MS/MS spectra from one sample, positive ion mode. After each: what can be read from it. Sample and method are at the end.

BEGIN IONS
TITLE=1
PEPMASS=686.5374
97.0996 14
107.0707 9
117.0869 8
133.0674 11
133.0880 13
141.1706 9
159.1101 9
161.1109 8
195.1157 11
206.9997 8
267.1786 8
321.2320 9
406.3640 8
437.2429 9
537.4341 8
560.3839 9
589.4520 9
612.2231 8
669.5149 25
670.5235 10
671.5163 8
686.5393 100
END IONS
Best ion formula, uncertain: C35H76NO11+. A better scan would help confirm this. RT = 7.6 min.
Peaks:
686.5393 C35H76NO11+ precursor
669.5149 C35H73O11+
537.4341 C29H61O8+
267.1786 C12H27O6+
206.9997 C2H7O11+
195.1157 C15H15+
107.0707 C4H11O3+
97.0996 C7H13+

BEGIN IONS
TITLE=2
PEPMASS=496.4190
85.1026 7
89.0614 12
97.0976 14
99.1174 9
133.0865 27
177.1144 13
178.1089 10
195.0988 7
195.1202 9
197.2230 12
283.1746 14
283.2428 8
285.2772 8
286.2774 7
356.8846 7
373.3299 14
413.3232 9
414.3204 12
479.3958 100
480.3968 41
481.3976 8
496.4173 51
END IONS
Best ion formula, uncertain: C26H58NO7+. RT = 7.3 min.
Peaks:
496.4173 C26H58NO7+ precursor
479.3958 C26H55O7+
283.1746 C12H27O7+
178.1089 C7H16NO4+
99.1174 C7H15+
85.1026 C6H13+
Structure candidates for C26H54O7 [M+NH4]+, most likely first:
3,6,9,12,15,18-Hexaoxadotriacontan-1-ol, CCCCCCCCCCCCCCOCCOCCOCCOCCOCCOCCO (43%)
other (57%)

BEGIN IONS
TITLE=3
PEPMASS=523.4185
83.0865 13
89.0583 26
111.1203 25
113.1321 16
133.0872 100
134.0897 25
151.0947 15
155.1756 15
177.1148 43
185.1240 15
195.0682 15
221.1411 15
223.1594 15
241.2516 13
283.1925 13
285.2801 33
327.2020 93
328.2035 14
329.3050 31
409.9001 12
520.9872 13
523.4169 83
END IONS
Best ion formula, uncertain: C28H59O8+. RT = 7.3 min.
Peaks:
523.4169 C28H59O8+ precursor
329.3050 C20H41O3+
327.2020 C14H31O8+
285.2801 C18H37O2+
283.1925 C16H27O4+
241.2516 C16H33O+
151.0947 C6H15O4+
113.1321 C8H17+
83.0865 C6H11+
Structure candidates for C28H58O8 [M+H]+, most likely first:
CCCCCCCCCCCCCCOCCOCCOCCOCCOCCOCCOCCO (38%)
CC(C)(C)OCCCCCCCCCCCCOCCOCCOCCOCCOCCOCCO (9%)
other (53%)

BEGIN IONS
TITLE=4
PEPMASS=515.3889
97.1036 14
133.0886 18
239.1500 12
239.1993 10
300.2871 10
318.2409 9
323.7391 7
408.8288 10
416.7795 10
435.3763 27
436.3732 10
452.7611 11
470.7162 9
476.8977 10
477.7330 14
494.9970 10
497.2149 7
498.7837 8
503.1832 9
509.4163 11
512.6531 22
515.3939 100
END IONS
Best ion formula, uncertain: C27H56NaO7+. Another ion of the same compound would help confirm this. RT = 7.5 min

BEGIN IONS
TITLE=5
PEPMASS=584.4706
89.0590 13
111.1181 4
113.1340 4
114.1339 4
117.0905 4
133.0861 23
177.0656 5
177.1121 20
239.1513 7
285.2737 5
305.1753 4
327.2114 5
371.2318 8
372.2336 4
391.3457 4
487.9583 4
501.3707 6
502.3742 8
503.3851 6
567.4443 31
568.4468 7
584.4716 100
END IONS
Best ion formula, uncertain: C30H66NO9+. RT = 7.3 min.
Peaks:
584.4716 C30H66NO9+ precursor
567.4443 C30H63O9+
391.3457 C22H47O5+
371.2318 C16H35O9+
177.1121 C8H17O4+
133.0861 C6H13O3+
117.0905 C6H13O2+
113.1340 C8H17+
111.1181 C8H15+
89.0590 C4H9O2+

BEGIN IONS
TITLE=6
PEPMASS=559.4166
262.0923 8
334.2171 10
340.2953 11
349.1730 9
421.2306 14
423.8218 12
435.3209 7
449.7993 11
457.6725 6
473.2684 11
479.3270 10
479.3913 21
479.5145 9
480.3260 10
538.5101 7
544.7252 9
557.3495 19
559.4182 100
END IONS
Best ion formula, uncertain: C29H60NaO8+. Another ion of the same compound would help confirm this. RT = 7.5 min

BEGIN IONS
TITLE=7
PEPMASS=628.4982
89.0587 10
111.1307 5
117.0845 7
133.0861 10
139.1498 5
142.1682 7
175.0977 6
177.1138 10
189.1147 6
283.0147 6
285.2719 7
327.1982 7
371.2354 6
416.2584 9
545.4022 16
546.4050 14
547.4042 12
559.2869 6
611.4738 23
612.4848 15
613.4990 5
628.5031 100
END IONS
Best ion formula, uncertain: C32H70NO10+. RT = 7.3 min

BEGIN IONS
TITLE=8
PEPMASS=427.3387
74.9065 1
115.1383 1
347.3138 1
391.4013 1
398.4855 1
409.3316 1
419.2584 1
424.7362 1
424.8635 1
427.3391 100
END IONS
Best ion formula, uncertain: C23H48NaO5+. Another ion of the same compound would help confirm this. RT = 7.7 min

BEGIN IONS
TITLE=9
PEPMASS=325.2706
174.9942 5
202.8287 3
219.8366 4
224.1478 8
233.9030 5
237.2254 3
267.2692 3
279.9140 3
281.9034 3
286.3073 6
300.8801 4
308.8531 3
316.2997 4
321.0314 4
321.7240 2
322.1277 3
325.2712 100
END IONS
The ion is C18H38NaO3+. Another ion of the same compound would help confirm this. RT = 7.4 min

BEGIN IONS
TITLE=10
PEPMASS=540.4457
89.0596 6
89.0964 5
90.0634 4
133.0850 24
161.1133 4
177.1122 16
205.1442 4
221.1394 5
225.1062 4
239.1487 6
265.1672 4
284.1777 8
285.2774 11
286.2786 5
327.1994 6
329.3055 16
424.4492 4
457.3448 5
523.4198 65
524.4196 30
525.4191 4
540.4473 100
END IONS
Best ion formula, uncertain: C28H62NO8+. RT = 7.3 min.
Peaks:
540.4473 C28H62NO8+ precursor
524.4196 C27H58NO8+
523.4198 C28H59O8+
327.1994 C14H31O8+
285.2774 C18H37O2+
239.1487 C10H23O6+
205.1442 C10H21O4+
89.0964 C5H13O+

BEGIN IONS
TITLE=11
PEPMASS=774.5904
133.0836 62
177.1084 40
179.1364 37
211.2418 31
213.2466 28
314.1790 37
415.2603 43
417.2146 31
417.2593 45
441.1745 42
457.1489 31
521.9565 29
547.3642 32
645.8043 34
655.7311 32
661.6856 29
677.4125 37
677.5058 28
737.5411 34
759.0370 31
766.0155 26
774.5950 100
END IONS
Best ion formula, uncertain: C39H84NO13+. A better scan would help confirm this. Much of the strong signal is not assigned to this ion. RT = 7.6 min

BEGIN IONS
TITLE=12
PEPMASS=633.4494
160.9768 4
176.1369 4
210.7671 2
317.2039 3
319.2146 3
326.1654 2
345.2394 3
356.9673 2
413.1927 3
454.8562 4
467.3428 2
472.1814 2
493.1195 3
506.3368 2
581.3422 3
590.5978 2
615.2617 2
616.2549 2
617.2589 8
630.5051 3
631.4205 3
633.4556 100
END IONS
Best ion formula, uncertain: C32H66NaO10+. Another ion of the same compound would help confirm this. RT = 7.2 min

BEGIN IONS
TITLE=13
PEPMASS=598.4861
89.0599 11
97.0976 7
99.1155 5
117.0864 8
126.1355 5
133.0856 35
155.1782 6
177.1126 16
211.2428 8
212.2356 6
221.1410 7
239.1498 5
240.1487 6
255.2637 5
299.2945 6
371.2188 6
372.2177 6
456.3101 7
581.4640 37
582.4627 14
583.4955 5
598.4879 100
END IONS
Best ion formula, uncertain: C31H68NO9+. RT = 7.6 min.
Peaks:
598.4879 C31H68NO9+ precursor
582.4627 C30H64NO9+
581.4640 C31H65O9+
299.2945 C19H39O2+
239.1498 C10H23O6+
212.2356 C14H30N+
211.2428 C15H31+
155.1782 C11H23+
99.1155 C7H15+

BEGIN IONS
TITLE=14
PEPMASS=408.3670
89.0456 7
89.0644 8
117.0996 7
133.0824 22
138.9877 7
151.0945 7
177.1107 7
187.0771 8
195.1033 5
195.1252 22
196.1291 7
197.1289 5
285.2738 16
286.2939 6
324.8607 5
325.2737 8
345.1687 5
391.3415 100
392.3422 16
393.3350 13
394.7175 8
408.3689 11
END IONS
Best ion formula, uncertain: C22H50NO5+. Another ion of the same compound would help confirm this. RT = 7.4 min.
Peaks:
408.3689 C22H50NO5+ precursor
391.3415 C22H47O5+

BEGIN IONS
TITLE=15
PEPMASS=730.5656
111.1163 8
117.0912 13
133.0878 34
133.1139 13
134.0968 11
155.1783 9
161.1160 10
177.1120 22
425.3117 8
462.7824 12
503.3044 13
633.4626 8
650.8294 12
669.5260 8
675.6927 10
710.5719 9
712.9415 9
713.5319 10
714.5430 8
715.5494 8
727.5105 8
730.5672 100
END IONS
Best ion formula, uncertain: C37H80NO12+. RT = 7.5 min

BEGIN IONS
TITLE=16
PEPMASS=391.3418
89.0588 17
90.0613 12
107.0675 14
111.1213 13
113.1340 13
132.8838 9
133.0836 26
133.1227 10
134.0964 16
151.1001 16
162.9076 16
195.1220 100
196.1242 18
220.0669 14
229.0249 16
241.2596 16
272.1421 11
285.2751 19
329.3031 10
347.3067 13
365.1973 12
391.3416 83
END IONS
C22H47O5+; most likely C22H46O5 as [M+H]+. No structure assigned. RT = 7.4 min

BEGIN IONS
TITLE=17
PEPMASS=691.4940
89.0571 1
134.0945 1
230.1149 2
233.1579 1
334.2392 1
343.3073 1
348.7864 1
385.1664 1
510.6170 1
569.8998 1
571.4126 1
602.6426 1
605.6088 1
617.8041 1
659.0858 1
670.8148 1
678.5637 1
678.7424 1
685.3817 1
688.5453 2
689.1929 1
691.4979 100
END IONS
Best ion formula, uncertain: C35H72NaO11+. Another ion of the same compound would help confirm this. RT = 7.5 min

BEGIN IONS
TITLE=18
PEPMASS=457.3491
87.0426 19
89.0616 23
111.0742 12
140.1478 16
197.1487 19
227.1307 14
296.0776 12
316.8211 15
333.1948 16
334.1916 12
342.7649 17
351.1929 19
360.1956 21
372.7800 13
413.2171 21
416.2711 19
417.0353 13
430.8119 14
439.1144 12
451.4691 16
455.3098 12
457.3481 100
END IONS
Best ion formula, uncertain: C24H50NaO6+. Another ion of the same compound would help confirm this. Much of the strong signal is not assigned to this ion. RT = 7.5 min

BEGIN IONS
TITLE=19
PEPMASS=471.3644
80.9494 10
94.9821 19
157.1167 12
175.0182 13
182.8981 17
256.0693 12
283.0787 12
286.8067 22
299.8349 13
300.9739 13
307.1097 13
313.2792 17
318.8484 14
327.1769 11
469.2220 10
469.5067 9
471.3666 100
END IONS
Best ion formula, uncertain: C25H52NaO6+. Another ion of the same compound would help confirm this. RT = 7.5 min

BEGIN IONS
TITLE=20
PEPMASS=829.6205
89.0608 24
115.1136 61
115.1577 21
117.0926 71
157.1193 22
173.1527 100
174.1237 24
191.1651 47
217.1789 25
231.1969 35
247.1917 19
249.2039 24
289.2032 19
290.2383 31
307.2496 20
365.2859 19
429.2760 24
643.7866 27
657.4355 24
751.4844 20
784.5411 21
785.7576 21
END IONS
C43H89O14+; most likely C43H88O14 as [M+H]+. No structure assigned. A better scan would help confirm this. RT = 7.6 min.
Peaks:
657.4355 C32H65O13+
429.2760 C30H37O2+
307.2496 C16H35O5+
289.2032 C15H29O5+
249.2039 C13H29O4+
247.1917 C13H27O4+
231.1969 C13H27O3+
217.1789 C12H25O3+
191.1651 C10H23O3+
173.1527 C10H21O2+
117.0926 C6H13O2+
115.1136 C7H15O+
89.0608 C4H9O2+
Structure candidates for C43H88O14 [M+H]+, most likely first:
CCCCOC(C)COC(C)COC(C)COC(C)COC(C)COC(C)COC(C)COC(C)COC(C)COC(C)COC(C)COC(C)COC(C)CO (15%)
CCCCOCC(C)OCC(C)OCC(C)OCC(C)OCC(C)OCC(C)OCC(C)OCC(C)OCC(C)OCC(C)OCC(C)OCC(C)OCC(C)O (in silico) (6%)
CCCCOCCCOCCCOCCCOCCCOCCCOCCCOCCCOCCCOCCCOCCCOCCCOCCCOCCCO (4%)
other (75%)

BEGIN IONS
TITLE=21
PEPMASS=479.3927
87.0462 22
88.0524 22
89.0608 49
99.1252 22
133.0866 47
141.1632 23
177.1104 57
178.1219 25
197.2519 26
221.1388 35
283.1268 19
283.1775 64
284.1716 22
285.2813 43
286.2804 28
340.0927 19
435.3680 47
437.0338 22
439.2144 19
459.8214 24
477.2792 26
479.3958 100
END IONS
Best ion formula, uncertain: C26H55O7+. RT = 7.3 min

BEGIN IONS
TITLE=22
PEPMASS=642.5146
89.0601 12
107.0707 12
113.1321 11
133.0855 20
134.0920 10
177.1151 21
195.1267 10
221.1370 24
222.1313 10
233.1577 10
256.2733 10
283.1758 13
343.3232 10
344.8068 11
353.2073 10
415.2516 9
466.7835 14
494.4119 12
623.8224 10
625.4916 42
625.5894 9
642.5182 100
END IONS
Best ion formula, uncertain: C33H72NO10+. A better scan would help confirm this. RT = 7.6 min.
Peaks:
642.5182 C33H72NO10+ precursor
625.4916 C33H69O10+
415.2516 C18H39O10+
343.3232 C21H43O3+
283.1758 C12H27O7+
222.1313 C9H20NO5+
221.1370 C10H21O5+
133.0855 C6H13O3+
113.1321 C8H17+
107.0707 C4H11O3+
89.0601 C4H9O2+

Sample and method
Species: Homo sapiens
MS platform: maXis
Material: skin swab, lower back
Method: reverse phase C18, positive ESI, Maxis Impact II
Time: Week 6
Clinical group: healthy
Data set: Lululemon clothes study
